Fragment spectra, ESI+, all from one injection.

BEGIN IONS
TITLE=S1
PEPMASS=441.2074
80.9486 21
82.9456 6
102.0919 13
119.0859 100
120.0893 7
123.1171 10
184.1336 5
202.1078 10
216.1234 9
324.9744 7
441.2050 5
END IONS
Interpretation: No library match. Tentative formulas, best first: C17H33N2O11+ 0.25. Fragments with one fitting formula: 119.0859 C9H11+, 102.0919 C5H12NO+. tR 1.6 min.

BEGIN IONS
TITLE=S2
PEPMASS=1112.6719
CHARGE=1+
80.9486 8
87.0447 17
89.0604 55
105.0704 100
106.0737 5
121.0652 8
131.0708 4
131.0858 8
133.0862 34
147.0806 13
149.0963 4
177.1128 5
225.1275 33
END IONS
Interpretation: Ion formula probably C58H98NO19+. Estimated probability 0.51. tR 1.7 min.
Fragment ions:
m/z 87.0447 C4H7O2+
m/z 89.0604 C4H9O2+
m/z 105.0704 C8H9+
m/z 121.0652 C8H9O+
m/z 131.0708 C6H11O3+
m/z 131.0858 C10H11+
m/z 133.0862 C6H13O3+
m/z 147.0806 C10H11O+
m/z 149.0963 C10H13O+
m/z 177.1128 C8H17O4+
m/z 225.1275 C16H17O+

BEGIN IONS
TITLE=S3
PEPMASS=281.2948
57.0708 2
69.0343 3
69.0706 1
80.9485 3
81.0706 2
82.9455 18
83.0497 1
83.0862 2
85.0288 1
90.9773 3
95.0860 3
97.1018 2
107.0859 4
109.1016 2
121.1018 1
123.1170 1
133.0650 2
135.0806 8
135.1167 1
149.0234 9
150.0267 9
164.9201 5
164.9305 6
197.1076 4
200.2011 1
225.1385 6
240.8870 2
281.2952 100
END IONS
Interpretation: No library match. No confident formula. Fragments with one fitting formula: 109.1016 C8H13+, 97.1018 C7H13+, 95.0860 C7H11+, 83.0862 C6H11+, 81.0706 C6H9+, 69.0706 C5H9+, 69.0343 C4H5O+, 57.0708 C4H9+. tR 1.9 min.

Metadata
Sample origin: Mus musculus
Acquired on: Q Exactive Plus
Study design: Neuro-2a cells were exposed to the neonicotinoids imidacloprid and acetamiprid at two doses, alongside untreated controls. Non-targeted lipidomics and metabolomics were used to assess changes in cellular profiles.
Sample metadata: treatment: acetamiprid; material: cells; strain: Neuro-2a
Dataset: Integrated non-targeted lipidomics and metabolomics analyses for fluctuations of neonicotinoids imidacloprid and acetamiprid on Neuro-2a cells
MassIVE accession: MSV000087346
